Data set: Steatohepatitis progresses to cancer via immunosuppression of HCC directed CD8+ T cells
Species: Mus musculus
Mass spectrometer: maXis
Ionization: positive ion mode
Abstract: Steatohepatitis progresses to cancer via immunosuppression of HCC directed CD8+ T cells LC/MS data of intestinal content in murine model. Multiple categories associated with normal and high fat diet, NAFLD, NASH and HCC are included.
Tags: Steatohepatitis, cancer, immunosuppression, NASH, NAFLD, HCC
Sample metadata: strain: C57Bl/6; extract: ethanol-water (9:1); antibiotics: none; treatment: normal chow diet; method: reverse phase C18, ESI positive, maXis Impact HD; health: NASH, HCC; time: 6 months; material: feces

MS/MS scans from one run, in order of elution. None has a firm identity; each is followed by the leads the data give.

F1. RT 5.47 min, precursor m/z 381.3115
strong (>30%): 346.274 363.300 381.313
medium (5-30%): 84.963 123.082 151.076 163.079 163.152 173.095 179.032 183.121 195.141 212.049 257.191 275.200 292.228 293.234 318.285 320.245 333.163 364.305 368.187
Tentative composition C22H41N2O3+. A better scan would help confirm this.
Peak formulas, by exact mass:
381.313 = precursor
363.300 = C22H39N2O2+
346.274 = C22H36NO2+
292.228 = C18H30NO2+
173.095 = C12H13O+
151.076 = C9H11O2+

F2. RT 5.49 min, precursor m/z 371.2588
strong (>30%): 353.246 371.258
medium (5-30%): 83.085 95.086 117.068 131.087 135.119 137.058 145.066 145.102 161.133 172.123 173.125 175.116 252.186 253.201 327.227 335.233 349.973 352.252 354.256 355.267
Tentative composition C24H35O3+.
Peak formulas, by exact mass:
371.258 = precursor
353.246 = C24H33O2+
335.233 = C24H31O+
161.133 = C12H17+
145.102 = C11H13+
145.066 = C10H9O+
137.058 = C8H9O2+
131.087 = C10H11+
95.086 = C7H11+
83.085 = C6H11+

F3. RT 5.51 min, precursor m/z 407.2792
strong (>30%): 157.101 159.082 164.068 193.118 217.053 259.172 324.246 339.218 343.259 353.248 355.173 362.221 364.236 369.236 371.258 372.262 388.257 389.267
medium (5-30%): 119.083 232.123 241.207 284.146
Tentative composition C24H39O5+. Much of the strong signal is not assigned to this ion.

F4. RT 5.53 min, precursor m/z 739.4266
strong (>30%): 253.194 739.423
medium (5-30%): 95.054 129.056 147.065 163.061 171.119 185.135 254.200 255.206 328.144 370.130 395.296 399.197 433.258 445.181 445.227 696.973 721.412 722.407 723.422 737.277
Neutral losses: H2O to 721.412. Formula: undetermined. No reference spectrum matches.

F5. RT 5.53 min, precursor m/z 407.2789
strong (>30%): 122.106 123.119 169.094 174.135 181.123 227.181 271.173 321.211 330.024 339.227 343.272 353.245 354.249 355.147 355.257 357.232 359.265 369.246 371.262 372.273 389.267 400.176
Tentative composition C24H39O5+. Much of the strong signal is not assigned to this ion.

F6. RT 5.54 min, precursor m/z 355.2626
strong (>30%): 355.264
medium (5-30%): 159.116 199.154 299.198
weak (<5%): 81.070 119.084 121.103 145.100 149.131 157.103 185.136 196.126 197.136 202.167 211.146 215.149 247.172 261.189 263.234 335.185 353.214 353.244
Ion formula C24H35O2+; adduct and structure open. A better scan would help confirm this.

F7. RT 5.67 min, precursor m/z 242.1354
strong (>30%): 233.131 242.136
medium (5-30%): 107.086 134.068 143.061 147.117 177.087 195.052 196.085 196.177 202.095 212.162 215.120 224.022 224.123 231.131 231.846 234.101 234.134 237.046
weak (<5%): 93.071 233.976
Neutral losses: H2O to 224.123. Low-mass fragments fit 107.086 C8H11+, 93.071 C7H9+. Formula: undetermined. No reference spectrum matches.

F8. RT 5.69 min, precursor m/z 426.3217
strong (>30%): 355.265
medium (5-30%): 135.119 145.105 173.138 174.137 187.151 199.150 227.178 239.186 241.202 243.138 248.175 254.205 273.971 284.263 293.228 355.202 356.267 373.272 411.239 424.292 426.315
Tentatively cholic acid, CC(CCC(=O)O)C1CCC2C3C(O)CC4CC(O)CCC4(C)C3CC(O)C12C or a related isomer (C24H40O5, [M+NH4]+).
Peak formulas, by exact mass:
373.272 = C24H37O3+
355.265 = C24H35O2+
293.228 = C22H29+
227.178 = C17H23+
Ranked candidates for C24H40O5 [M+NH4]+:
7% cholic acid, CC(CCC(=O)O)C1CCC2C3C(O)CC4CC(O)CCC4(C)C3CC(O)C12C
4% 1beta,3alpha,7alpha-Trihydroxy-5beta-cholan-24-oic Acid, CC(CCC(=O)O)C1CCC2C3C(O)CC4CC(O)CC(O)C4(C)C3CCC12C
4% avicholic acid, CC(CCC(=O)O)C1C(O)CC2C3C(O)CC4CC(O)CCC4(C)C3CCC21C
85% something else

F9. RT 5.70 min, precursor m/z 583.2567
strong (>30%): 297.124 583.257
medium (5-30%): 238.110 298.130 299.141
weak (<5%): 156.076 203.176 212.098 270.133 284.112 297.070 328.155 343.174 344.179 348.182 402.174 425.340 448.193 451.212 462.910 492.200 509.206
Tentative composition C33H35N4O6+.
Peak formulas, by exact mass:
583.257 = precursor
509.206 = C31H29N2O5+
448.193 = C30H26NO3+
348.182 = C19H26NO5+
344.179 = C15H26N3O6+
343.174 = C18H23N4O3+
328.155 = C19H22NO4+
284.112 = C13H18NO6+
270.133 = C13H20NO5+
203.176 = C10H23N2O2+
156.076 = C6H10N3O2+

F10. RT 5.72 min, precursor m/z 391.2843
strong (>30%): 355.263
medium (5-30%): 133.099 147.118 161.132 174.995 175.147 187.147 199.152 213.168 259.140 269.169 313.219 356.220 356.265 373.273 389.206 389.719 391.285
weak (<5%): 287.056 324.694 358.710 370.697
C24H39O4+; most likely C24H38O4 as [M+H]+. No structure assigned.
Peak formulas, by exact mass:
391.285 = precursor
373.273 = C24H37O3+
355.263 = C24H35O2+
313.219 = C21H29O2+
187.147 = C14H19+
175.147 = C13H19+
161.132 = C12H17+
147.118 = C11H15+

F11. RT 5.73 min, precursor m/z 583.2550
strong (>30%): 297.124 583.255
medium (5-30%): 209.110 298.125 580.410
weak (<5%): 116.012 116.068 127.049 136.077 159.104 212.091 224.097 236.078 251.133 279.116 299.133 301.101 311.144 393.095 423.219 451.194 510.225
Tentative composition C33H35N4O6+.
Peak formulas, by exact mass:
583.255 = precursor
510.225 = C32H32NO5+
311.144 = C23H19O+
301.101 = C24H13+
299.133 = C12H19N4O5+
279.116 = C22H15+
251.133 = C8H19N4O5+
212.091 = C10H14NO4+
136.077 = C8H10NO+
127.049 = C5H7N2O2+

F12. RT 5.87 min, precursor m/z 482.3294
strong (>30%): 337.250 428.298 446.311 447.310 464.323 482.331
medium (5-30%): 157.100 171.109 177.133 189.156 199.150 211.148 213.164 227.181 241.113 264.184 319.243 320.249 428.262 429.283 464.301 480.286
Tentatively CSCCNC(=O)CCC(C)C1CCC2C3C(O)CC4CC(O)CCC4(C)C3CC(O)C12C or a related isomer (C27H47NO4S, [M+H]+). Likely class: Steroids and steroid derivatives. A better scan would help confirm this.
Peak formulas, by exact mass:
482.331 = precursor
464.323 = C27H46NO3S+
446.311 = C27H44NO2S+
429.283 = C27H41O2S+
428.298 = C27H42NOS+
337.250 = C24H33O+
213.164 = C16H21+
211.148 = C16H19+
157.100 = C12H13+
Ranked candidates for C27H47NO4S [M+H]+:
37% CSCCNC(=O)CCC(C)C1CCC2C3C(O)CC4CC(O)CCC4(C)C3CC(O)C12C
11% CSCCNC(=O)CCC(C)C1CCC2C3C(O)C(O)C4CC(O)CCC4(C)C3CCC12C
52% something else

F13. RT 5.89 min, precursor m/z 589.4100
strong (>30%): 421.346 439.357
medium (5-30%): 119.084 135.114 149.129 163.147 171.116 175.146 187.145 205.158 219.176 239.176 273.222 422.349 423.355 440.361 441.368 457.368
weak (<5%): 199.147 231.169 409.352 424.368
C35H57O7+; most likely C35H56O7 as [M+H]+. No structure assigned.
Peak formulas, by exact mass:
457.368 = C30H49O3+
441.368 = C30H49O2+
439.357 = C30H47O2+
421.346 = C30H45O+
273.222 = C19H29O+
219.176 = C15H23O+
205.158 = C14H21O+
199.147 = C15H19+
175.146 = C13H19+
171.116 = C13H15+
163.147 = C12H19+
119.084 = C9H11+

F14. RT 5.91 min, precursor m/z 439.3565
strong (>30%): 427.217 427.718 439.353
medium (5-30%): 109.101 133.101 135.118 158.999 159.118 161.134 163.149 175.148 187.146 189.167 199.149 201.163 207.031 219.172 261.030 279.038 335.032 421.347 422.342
Tentative composition C30H47O2+.
Peak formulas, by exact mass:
439.353 = precursor
421.347 = C30H45O+
219.172 = C15H23O+
201.163 = C15H21+
199.149 = C15H19+
187.146 = C14H19+
175.148 = C13H19+
163.149 = C12H19+
161.134 = C12H17+
159.118 = C12H15+
135.118 = C10H15+
133.101 = C10H13+
109.101 = C8H13+

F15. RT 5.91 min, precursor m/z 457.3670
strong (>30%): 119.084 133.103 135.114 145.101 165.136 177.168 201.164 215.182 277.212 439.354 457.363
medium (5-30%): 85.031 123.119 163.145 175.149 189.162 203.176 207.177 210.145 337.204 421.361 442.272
Ion formula C30H49O3+; adduct and structure open.

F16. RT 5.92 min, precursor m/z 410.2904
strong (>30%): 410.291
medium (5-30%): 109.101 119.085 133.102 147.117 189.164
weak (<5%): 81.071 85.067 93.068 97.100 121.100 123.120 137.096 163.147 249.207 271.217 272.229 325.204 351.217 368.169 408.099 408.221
Tentative composition C23H40NO5+.
Peak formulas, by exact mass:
410.291 = precursor
351.217 = C20H31O5+
249.207 = C13H29O4+
189.164 = C14H21+
163.147 = C12H19+
147.117 = C11H15+
137.096 = C9H13O+
133.102 = C10H13+
121.100 = C9H13+
119.085 = C9H11+
109.101 = C8H13+
97.100 = C7H13+
81.071 = C6H9+

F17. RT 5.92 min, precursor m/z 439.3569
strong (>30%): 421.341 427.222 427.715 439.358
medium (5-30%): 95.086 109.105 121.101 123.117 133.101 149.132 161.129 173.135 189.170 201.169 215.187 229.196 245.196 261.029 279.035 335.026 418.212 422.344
Tentative composition C30H47O2+. Much of the strong signal is not assigned to this ion.

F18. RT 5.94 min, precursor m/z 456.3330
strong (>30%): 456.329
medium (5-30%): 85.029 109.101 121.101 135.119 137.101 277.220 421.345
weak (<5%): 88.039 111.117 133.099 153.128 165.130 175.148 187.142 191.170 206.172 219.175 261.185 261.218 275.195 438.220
Tentative composition C25H46NO6+. A better scan would help confirm this.

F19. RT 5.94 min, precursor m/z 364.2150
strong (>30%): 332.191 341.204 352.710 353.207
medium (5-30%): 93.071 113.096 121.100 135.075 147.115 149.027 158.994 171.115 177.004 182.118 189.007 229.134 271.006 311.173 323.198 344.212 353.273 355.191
Neutral losses: CH4O to 332.191. Low-mass fragments fit 93.071 C7H9+. Formula: undetermined. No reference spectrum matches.

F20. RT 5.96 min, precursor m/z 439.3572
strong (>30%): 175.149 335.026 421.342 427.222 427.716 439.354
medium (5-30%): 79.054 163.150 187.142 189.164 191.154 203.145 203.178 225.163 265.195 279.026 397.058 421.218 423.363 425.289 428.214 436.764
Tentative composition C30H47O2+. Much of the strong signal is not assigned to this ion.

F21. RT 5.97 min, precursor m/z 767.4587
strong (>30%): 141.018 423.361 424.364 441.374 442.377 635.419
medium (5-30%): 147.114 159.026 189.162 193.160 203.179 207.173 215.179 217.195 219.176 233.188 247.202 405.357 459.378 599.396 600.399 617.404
Tentatively Soyasaponin IV, CC1(C)CC(O)C2(C)CCC3(C)C(=CCC4C5(C)CCC(OC6OC(C(=O)O)C(O)C(O)C6OC6OCC(O)C(O)C6O)C(C)(CO)C5CCC43C)C2C1 or a related isomer (C41H66O13, [M+H]+).
Peak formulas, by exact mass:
635.419 = C36H59O9+
441.374 = C30H49O2+
423.361 = C30H47O+
405.357 = C23H49O5+
233.188 = C16H25O+
219.176 = C15H23O+
217.195 = C16H25+
215.179 = C16H23+
207.173 = C14H23O+
203.179 = C15H23+
193.160 = C13H21O+
189.162 = C14H21+
141.018 = C6H5O4+
Ranked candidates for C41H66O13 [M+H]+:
16% Soyasaponin IV, CC1(C)CC(O)C2(C)CCC3(C)C(=CCC4C5(C)CCC(OC6OC(C(=O)O)C(O)C(O)C6OC6OCC(O)C(O)C6O)C(C)(CO)C5CCC43C)C2C1
84% something else

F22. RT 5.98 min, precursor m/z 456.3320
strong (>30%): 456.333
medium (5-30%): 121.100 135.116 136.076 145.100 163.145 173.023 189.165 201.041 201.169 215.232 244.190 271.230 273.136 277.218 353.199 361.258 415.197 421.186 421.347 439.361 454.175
Tentative composition C25H46NO6+. A better scan would help confirm this.
